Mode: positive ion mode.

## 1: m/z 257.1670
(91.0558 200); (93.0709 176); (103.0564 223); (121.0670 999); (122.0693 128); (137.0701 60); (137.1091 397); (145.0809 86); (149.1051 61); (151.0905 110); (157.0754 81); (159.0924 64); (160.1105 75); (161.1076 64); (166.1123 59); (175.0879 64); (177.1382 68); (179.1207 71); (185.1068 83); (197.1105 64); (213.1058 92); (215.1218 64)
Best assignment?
Low-mass fragments fit 93.0709 C7H9+. No confident formula. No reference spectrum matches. Elutes at 257 s.

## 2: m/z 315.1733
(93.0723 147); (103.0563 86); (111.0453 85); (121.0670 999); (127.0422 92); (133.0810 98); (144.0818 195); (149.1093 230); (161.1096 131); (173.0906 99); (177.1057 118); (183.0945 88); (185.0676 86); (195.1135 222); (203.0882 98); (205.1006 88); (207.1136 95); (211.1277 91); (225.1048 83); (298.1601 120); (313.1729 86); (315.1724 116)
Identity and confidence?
Low-mass fragments fit 144.0818 C10H10N+. Tentative formulas, best first: C15H27N2O3S+ (score 0.30, explains 70%). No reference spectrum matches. Elutes at 252 s.

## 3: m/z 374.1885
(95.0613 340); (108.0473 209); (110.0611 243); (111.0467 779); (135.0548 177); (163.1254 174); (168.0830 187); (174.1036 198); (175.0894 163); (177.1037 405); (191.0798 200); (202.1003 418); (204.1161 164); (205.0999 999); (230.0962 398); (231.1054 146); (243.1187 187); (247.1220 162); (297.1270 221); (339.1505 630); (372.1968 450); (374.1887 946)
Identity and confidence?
Precursor loses H2O + NH3 to 339.1505. Low-mass fragments fit 110.0611 C6H8NO+, 95.0613 C5H7N2+. No confident formula. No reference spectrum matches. Elutes at 274 s.

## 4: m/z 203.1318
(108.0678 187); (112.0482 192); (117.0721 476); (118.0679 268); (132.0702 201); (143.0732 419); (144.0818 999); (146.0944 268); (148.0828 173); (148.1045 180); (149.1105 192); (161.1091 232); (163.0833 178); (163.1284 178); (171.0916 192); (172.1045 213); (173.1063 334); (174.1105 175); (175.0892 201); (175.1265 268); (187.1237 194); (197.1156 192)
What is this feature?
Low-mass fragments fit 144.0818 C10H10N+. No confident formula. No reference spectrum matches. Elutes at 264 s.

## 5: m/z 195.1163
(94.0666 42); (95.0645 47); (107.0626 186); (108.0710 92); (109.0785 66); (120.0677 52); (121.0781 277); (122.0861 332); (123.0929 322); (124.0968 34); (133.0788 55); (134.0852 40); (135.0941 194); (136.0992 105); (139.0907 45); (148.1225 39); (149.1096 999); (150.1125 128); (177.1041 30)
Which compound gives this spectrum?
Precursor loses CH2O2 to 149.1096. No confident formula. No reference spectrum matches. Elutes at 271 s.

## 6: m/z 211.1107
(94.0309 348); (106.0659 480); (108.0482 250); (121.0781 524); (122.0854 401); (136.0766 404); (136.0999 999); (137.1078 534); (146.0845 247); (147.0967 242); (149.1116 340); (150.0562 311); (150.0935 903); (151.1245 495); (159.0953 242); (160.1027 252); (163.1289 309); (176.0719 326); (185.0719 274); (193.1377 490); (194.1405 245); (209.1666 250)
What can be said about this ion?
No confident formula. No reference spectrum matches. Elutes at 264 s.

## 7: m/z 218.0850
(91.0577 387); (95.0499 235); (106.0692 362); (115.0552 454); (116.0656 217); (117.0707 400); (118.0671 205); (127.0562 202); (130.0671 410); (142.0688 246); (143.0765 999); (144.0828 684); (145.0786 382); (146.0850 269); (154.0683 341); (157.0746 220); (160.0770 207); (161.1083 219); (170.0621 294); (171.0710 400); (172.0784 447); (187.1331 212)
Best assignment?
Best ion formula, uncertain: C9H16NO3S+. (p = 0.66). Elutes at 279 s.
Candidates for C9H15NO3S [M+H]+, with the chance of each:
- 0.09 Captopril, CC(CS)C(=O)N1CCCC1C(=O)O
- 0.04 Actithiazic acid, O=C(O)CCCCCC1N=C(O)CS1
- 0.87 other
Assigned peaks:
- 172.0784 = C8H14NOS+ (CH2O2 lost)
- 170.0621 = C8H12NOS+ (CH4O2 lost)
- 154.0683 = C8H12NS+ (CH2O2 + H2O lost)
- 142.0688 = C7H12NS+ (C2H4O3 lost)
- 117.0707 = C9H9+
- 115.0552 = C9H7+
- 106.0692 = C4H12NS+
- 95.0499 = C6H7O+
- 91.0577 = C4H11S+

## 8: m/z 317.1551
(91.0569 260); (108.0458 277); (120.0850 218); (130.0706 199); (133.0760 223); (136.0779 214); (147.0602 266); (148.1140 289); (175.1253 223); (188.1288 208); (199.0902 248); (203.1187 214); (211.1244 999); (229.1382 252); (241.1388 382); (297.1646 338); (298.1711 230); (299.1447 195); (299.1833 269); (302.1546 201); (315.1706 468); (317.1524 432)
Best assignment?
Precursor loses H2O to 299.1447. No confident formula. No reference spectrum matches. Elutes at 273 s.

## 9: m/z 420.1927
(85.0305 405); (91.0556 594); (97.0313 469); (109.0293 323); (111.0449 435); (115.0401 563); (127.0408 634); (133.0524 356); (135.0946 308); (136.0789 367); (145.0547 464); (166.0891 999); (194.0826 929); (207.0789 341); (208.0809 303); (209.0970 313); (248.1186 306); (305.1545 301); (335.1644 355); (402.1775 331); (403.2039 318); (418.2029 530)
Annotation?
Low-mass fragments fit 111.0449 C6H7O2+, 109.0293 C6H5O2+. No confident formula. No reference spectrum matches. Elutes at 259 s.

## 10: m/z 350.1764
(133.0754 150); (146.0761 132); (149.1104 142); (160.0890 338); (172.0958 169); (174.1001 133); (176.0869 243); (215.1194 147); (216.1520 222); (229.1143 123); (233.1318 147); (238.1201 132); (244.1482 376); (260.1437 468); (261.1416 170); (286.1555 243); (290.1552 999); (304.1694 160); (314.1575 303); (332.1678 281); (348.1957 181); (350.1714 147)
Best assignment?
Precursor loses CH2O2 to 304.1694, C2H4O2 to 290.1552. No confident formula. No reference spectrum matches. Elutes at 276 s.

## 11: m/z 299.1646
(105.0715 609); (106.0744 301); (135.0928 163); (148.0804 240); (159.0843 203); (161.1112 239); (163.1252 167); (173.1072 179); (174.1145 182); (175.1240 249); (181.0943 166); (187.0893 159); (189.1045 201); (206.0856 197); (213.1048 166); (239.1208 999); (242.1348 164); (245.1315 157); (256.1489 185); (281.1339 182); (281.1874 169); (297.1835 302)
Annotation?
Precursor loses 3 H2O to 245.1315. No confident formula. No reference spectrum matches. Elutes at 264 s.

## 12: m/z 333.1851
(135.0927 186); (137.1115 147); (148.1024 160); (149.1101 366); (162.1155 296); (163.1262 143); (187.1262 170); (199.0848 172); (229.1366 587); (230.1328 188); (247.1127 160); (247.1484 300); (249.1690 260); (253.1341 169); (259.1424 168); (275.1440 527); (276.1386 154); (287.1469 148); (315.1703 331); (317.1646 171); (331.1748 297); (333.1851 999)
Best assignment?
Precursor loses C6H10O4 to 187.1262. No confident formula. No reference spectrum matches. Elutes at 259 s.

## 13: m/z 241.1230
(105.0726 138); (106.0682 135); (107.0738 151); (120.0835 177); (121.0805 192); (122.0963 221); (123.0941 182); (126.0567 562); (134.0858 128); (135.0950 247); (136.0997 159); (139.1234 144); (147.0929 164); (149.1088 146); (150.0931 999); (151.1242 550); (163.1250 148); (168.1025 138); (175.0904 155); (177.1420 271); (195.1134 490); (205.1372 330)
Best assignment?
Low-mass fragments fit 139.1234 C8H15N2+, 122.0963 C8H12N+. No confident formula. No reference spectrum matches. Elutes at 273 s.

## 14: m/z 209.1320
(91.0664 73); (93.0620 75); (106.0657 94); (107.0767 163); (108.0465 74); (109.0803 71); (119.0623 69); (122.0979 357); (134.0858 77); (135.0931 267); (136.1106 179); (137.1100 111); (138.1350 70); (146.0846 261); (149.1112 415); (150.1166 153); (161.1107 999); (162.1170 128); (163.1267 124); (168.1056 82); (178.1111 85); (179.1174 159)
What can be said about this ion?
Precursor loses CH2O2 to 163.1267, C2H4O2 to 149.1112. No confident formula. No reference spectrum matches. Elutes at 281 s.

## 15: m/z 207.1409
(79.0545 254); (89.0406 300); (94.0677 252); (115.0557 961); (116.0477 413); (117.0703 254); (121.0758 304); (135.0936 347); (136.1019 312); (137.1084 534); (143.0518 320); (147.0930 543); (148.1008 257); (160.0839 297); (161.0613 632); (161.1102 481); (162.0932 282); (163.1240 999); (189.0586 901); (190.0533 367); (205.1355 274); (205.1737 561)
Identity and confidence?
No confident formula. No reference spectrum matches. Elutes at 267 s.

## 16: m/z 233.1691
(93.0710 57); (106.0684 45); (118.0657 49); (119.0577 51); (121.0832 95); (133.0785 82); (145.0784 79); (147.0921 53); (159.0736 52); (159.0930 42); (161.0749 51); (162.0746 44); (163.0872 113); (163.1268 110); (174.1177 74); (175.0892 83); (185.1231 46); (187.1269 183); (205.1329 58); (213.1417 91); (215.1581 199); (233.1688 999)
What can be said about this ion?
Precursor loses H2O to 215.1581, C2H6O to 187.1269. No confident formula. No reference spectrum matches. Elutes at 275 s.

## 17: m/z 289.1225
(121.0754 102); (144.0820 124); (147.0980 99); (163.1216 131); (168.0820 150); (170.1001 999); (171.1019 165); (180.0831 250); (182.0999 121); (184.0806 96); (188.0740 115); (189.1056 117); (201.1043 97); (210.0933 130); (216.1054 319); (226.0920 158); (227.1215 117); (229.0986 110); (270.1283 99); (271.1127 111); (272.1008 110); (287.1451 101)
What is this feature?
Precursor loses H2O to 271.1127. Low-mass fragments fit 121.0754 C7H9N2+. Tentative formulas, best first: C12H21N2O4S+ (score 0.26, explains 70%). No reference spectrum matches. Elutes at 262 s.

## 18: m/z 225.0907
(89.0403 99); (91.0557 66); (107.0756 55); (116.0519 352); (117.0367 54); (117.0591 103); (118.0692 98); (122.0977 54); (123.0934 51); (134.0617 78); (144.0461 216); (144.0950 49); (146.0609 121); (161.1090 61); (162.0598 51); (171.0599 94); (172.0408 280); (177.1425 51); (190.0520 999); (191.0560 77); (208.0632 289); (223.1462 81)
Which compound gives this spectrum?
Precursor loses NH3 to 208.0632. Tentative formulas, best first: C7H17N2O4S+ (score 0.33, explains 37%). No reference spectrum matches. Elutes at 268 s.

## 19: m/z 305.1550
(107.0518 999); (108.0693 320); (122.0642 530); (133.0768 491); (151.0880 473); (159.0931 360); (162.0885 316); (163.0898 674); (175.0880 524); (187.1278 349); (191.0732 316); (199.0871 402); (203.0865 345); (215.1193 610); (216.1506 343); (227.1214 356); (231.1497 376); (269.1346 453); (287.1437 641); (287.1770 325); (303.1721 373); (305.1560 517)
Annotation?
Precursor loses H2O to 287.1437, 2 H2O to 269.1346. No confident formula. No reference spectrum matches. Elutes at 278 s.

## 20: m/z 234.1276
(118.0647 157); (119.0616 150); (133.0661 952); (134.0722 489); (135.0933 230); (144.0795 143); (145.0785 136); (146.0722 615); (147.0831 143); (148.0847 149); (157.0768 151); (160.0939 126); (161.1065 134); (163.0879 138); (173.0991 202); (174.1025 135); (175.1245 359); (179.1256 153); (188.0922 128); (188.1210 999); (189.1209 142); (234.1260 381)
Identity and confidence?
Precursor loses CH2O2 to 188.1210. No confident formula. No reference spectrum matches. Elutes at 278 s.

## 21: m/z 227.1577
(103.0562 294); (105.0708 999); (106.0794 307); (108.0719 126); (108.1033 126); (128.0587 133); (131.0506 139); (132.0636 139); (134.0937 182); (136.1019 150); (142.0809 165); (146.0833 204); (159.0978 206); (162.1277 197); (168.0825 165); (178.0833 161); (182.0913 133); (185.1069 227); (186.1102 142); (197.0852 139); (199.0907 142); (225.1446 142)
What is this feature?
No confident formula. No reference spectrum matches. Elutes at 281 s.

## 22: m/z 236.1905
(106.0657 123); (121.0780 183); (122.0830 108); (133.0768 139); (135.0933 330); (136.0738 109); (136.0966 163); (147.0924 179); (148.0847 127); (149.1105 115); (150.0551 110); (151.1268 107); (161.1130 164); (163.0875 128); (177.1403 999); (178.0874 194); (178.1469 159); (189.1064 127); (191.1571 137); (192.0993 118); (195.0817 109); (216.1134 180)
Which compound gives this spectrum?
No confident formula. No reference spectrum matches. Elutes at 266 s.

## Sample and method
Source: Solanum tuberosum
Mass spectrometer: maXis Impact
Flesh color: White
Method: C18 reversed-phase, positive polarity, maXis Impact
Material: potato tuber
Strain: Russet Burbank
Treatment: Chips
Dataset: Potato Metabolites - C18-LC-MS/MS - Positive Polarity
Tags: Potato metabolites
